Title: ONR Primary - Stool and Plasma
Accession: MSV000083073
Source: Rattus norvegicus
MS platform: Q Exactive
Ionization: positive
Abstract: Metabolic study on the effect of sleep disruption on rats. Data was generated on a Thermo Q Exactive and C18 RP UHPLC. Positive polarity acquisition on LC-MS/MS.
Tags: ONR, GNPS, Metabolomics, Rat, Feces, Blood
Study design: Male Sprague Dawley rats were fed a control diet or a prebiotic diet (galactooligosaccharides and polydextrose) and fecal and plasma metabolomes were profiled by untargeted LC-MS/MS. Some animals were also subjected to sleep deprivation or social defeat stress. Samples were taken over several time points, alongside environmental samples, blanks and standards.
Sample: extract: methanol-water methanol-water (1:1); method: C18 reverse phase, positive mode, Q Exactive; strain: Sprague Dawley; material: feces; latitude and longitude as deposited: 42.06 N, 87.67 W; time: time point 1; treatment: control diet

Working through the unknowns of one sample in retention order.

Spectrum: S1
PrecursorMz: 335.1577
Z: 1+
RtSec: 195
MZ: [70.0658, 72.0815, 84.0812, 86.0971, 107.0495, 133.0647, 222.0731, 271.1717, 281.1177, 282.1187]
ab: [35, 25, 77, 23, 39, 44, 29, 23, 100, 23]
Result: Low-mass fragments fit 107.0495 C7H7O+, 86.0971 C5H12N+, 84.0812 C5H10N+, 70.0658 C4H8N+.

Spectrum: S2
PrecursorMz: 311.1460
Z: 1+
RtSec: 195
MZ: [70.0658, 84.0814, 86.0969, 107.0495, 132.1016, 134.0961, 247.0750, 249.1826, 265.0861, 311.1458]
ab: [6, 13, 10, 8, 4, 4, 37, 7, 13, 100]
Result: Tentative composition C12H19N6O4+. This ion alone may not settle the call.

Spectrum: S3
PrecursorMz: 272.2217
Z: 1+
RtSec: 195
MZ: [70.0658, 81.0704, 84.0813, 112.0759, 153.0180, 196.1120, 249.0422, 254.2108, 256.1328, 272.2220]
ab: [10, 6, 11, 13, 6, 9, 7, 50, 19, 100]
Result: The ion is C15H30NO3+.

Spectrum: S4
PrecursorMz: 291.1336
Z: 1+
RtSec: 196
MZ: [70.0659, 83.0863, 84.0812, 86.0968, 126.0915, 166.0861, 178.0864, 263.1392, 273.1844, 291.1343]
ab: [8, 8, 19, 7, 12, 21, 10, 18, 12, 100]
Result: Tentative composition C15H19N2O4+.
Assigned peaks: 70.0659: C4H8N+ | 83.0863: C6H11+ | 84.0812: C5H10N+ | 86.0968: C5H12N+ | 126.0915: C7H12NO+ | 166.0861: C9H12NO2+ | 178.0864: C10H12NO2+ | 263.1392: C14H19N2O3+ loss of CO | 291.1343: precursor

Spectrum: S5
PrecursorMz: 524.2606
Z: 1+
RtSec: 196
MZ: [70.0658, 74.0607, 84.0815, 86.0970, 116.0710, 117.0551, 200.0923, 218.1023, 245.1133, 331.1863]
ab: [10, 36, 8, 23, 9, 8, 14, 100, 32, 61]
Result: Low-mass fragments fit 117.0551 C5H9O3+, 116.0710 C5H10NO2+, 86.0970 C5H12N+, 84.0815 C5H10N+, 74.0607 C3H8NO+, 70.0658 C4H8N+.

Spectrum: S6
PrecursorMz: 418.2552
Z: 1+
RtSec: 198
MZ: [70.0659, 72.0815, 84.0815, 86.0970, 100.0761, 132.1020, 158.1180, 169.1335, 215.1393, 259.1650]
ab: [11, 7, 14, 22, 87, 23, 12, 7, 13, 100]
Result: Tentative composition C19H36N3O7+.
Assigned peaks: 70.0659: C4H8N+ | 72.0815: C4H10N+ | 84.0815: C5H10N+ | 86.0970: C5H12N+ | 100.0761: C5H10NO+ | 132.1020: C6H14NO2+ | 158.1180: C8H16NO2+ | 169.1335: C9H17N2O+ | 215.1393: C10H19N2O3+ | 259.1650: C12H23N2O4+

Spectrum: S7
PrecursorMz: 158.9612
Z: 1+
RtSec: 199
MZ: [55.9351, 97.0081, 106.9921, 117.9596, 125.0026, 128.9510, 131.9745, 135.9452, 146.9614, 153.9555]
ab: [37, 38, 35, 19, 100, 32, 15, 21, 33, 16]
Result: Reads as inorganic or metal-containing ion.

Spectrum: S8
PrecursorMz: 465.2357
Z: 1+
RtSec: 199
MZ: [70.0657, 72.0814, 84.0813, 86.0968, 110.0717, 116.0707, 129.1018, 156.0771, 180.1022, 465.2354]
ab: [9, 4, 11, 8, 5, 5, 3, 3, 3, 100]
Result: C25H34N2NaO5+; most likely C25H34N2O5 as [M+Na]+. No structure assigned. This ion alone may not settle the call.
Assigned peaks: 70.0657: C4H8N+ | 72.0814: C4H10N+ | 84.0813: C5H10N+ | 86.0968: C5H12N+ | 116.0707: C5H10NO2+ | 129.1018: C6H13N2O+ | 180.1022: C10H14NO2+ | 465.2354: precursor
